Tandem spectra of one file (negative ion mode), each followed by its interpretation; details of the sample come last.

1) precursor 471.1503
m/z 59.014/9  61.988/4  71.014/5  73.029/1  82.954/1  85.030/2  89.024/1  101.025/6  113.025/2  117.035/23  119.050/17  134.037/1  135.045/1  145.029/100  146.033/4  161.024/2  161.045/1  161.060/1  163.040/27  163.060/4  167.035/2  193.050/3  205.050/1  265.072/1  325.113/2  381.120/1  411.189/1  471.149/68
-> Small ions: 101.025 C4H5O3-, 59.014 C2H3O2-. Energy setting: 27.5.

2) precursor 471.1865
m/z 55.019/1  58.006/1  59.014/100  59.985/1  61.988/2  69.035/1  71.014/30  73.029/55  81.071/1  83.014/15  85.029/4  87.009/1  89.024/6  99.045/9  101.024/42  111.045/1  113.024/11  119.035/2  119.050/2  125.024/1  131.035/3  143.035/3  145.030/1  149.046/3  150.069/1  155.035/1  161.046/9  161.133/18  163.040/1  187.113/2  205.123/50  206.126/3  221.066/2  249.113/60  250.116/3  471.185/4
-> Likely formula C22H32O11 ([M-H]-, ion C22H31O11-). Confidence 0.85. Energy setting: 27.5.
Peaks:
59.014 C2H3O2-
71.014 C3H3O2-
73.029 C3H5O2-
83.014 C4H3O2-
85.029 C4H5O2-
89.024 C3H5O3-
99.045 C5H7O2-
101.024 C4H5O3-
113.024 C5H5O3-
161.046 C6H9O5-
161.133 C12H17-
205.123 C13H17O2-
249.113 C14H17O4-
471.185 C22H31O11- (precursor)

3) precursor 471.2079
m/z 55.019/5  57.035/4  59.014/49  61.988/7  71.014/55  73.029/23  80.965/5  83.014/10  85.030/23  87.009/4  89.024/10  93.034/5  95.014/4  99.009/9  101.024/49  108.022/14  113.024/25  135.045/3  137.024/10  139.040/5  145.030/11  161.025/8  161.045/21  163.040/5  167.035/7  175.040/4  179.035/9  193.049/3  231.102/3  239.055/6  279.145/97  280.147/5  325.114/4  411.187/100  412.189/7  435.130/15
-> Likely formula C17H32O11 ([M+CH3COO]-, ion C19H35O13-). Confidence 0.84. Energy setting: 27.5.
Peaks:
55.019 C3H3O-
57.035 C3H5O-
59.014 C2H3O2-
71.014 C3H3O2-
73.029 C3H5O2-
83.014 C4H3O2-
85.030 C4H5O2-
89.024 C3H5O3-
93.034 C6H5O-
95.014 C5H3O2-
99.009 C4H3O3-
101.024 C4H5O3-
108.022 C6H4O2-•
113.024 C5H5O3-
137.024 C7H5O3-
139.040 C7H7O3-
145.030 C9H5O2-
161.025 C9H5O3-
161.045 C6H9O5-
163.040 C9H7O3-
167.035 C8H7O4-
179.035 C9H7O4-
279.145 C12H23O7-
411.187 C17H31O11- (C2H4O2 lost)

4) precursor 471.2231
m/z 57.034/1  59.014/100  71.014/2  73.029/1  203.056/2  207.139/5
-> Candidate ion formulas, none certain: C23H35O10- (100% of fragment height). If right, neutral C23H36O10, [M-H]-. If C23H35O10-: assigned ions: 207.139 C13H19O2-, 59.014 C2H3O2-. Energy setting: 27.5.

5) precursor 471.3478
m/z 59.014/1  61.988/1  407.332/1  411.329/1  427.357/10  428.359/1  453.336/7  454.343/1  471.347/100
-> Composition C30H47O4-; not identified further. Energy setting: 27.5.

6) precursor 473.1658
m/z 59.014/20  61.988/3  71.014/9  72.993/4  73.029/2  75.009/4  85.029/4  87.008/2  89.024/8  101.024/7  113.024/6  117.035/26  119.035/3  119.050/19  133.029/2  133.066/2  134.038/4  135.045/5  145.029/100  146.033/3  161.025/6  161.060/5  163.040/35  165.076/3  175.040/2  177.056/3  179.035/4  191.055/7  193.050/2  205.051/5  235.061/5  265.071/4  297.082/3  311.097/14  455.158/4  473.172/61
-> Small ions: 119.050 C8H7O-, 113.024 C5H5O3-, 101.024 C4H5O3-, 89.024 C3H5O3-, 71.014 C3H3O2-, 59.014 C2H3O2-. Energy setting: 27.5.

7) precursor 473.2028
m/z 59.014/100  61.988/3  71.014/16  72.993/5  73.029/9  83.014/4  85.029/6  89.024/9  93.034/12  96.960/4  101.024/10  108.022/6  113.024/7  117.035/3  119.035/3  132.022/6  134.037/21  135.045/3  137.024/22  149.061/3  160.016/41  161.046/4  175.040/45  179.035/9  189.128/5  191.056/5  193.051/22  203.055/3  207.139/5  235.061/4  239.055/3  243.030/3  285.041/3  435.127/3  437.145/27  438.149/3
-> Small ions: 113.024 C5H5O3-, 101.024 C4H5O3-, 93.034 C6H5O-, 89.024 C3H5O3-, 85.029 C4H5O2-, 73.029 C3H5O2-, 71.014 C3H3O2-, 59.014 C2H3O2-. Energy setting: 27.5.

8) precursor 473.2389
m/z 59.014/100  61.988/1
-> Best ion formula, uncertain: C23H37O10-. Confidence 0.51. Energy setting: 27.5.
Peaks:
59.014 C2H3O2-

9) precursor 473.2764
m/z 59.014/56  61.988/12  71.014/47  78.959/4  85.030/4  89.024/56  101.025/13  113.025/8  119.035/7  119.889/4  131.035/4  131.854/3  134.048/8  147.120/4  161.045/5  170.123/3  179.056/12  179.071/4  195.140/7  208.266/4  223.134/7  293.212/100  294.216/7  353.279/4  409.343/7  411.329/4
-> Best ion formula, uncertain: C24H41O9-. Confidence 0.89. Energy setting: 27.5.
Peaks:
59.014 C2H3O2-
71.014 C3H3O2-
89.024 C3H5O3-
101.025 C4H5O3-
113.025 C5H5O3-
119.035 C4H7O4-
131.035 C5H7O4-
161.045 C6H9O5-
179.056 C6H11O6-
179.071 C10H11O3-
195.140 C12H19O2-
223.134 C13H19O3-
293.212 C18H29O3-

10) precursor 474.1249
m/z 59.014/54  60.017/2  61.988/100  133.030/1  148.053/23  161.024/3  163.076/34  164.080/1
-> Candidate ion formulas, none certain: C19H24NO13- (92% of fragment height). If C19H24NO13-: assigned ions: 163.076 C10H11O2-, 59.014 C2H3O2-. Energy setting: 27.5.

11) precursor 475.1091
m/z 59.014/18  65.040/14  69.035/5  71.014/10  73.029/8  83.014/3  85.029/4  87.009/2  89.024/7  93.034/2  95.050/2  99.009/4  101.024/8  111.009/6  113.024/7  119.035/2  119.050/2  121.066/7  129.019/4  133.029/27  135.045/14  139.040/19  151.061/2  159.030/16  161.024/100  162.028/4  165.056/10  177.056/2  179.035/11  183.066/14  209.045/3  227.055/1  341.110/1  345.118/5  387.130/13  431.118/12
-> Best ion formula, uncertain: C19H23O14-. Confidence 0.51. Energy setting: 27.5.
Peaks:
59.014 C2H3O2-
65.040 C5H5-
69.035 C4H5O-
71.014 C3H3O2-
73.029 C3H5O2-
89.024 C3H5O3-
99.009 C4H3O3-
101.024 C4H5O3-
111.009 C5H3O3-
113.024 C5H5O3-
121.066 C8H9O-
133.029 C8H5O2-
135.045 C8H7O2-
139.040 C7H7O3-
159.030 C6H7O5-
161.024 C9H5O3-
165.056 C9H9O3-
179.035 C9H7O4-
183.066 C9H11O4-
387.130 C17H23O10- (C2O4 lost)

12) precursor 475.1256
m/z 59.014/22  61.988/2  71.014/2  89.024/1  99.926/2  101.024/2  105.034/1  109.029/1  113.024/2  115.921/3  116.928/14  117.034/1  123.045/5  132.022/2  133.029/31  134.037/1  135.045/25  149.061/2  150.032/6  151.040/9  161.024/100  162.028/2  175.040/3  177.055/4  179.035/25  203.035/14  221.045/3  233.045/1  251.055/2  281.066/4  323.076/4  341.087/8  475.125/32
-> Likely formula C23H24O11 ([M-H]-, ion C23H23O11-). Confidence 0.87. Energy setting: 27.5.
Peaks:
59.014 C2H3O2-
123.045 C7H7O2-
133.029 C8H5O2-
135.045 C8H7O2-
151.040 C8H7O3-
161.024 C9H5O3-
179.035 C9H7O4-
203.035 C11H7O4-
341.087 C15H17O9-
475.125 C23H23O11- (precursor)

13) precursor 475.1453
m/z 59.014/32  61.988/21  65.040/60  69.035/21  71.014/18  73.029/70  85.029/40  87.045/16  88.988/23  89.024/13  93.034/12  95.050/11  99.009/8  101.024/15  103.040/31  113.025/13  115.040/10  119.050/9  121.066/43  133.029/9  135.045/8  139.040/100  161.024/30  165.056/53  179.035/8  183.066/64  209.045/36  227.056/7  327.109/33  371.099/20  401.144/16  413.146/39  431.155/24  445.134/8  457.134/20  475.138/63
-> Small ions: 139.040 C7H7O3-, 121.066 C8H9O-, 115.040 C5H7O3-, 113.025 C5H5O3-, 103.040 C4H7O3-, 101.024 C4H5O3-, 99.009 C4H3O3-, 95.050 C6H7O-, 93.034 C6H5O-, 89.024 C3H5O3-, 87.045 C4H7O2-, 85.029 C4H5O2-, 73.029 C3H5O2-, 71.014 C3H3O2-, 69.035 C4H5O-, 65.040 C5H5-, 59.014 C2H3O2-. Candidate ion formulas, none certain: C25H23N4O4S- (95% of fragment height). Energy setting: 27.5.

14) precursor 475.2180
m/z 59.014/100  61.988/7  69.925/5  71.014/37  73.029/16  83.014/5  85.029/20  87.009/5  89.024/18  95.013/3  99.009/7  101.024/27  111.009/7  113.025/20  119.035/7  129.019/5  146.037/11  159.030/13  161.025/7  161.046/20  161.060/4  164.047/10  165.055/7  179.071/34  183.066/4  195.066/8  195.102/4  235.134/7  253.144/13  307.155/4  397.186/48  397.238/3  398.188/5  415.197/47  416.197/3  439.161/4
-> Likely formula C20H32O9 ([M+CH3COO]-, ion C22H35O11-). Confidence 0.84. Energy setting: 27.5.
Peaks:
59.014 C2H3O2-
71.014 C3H3O2-
73.029 C3H5O2-
83.014 C4H3O2-
85.029 C4H5O2-
87.009 C3H3O3-
89.024 C3H5O3-
99.009 C4H3O3-
101.024 C4H5O3-
111.009 C5H3O3-
113.025 C5H5O3-
119.035 C4H7O4-
129.019 C5H5O4-
146.037 C9H6O2-•
159.030 C6H7O5-
161.025 C9H5O3-
161.046 C6H9O5-
164.047 C9H8O3-•
165.055 C9H9O3-
179.071 C10H11O3-
183.066 C9H11O4-
195.066 C10H11O4-
235.134 C14H19O3-
307.155 C17H23O5-
415.197 C20H31O9- (C2H4O2 lost)

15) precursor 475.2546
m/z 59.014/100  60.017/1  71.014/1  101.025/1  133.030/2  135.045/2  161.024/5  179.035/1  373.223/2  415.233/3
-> Best ion formula, uncertain: C23H39O10-. Confidence 0.69. Energy setting: 27.5.
Peaks:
59.014 C2H3O2-
161.024 C9H5O3-

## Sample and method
Organism listed for the study: Forsythia viridissima
MS platform: Q Exactive
Study: Reference metabolome of Forsythia viridissima, several tissues, redundant spectra removed
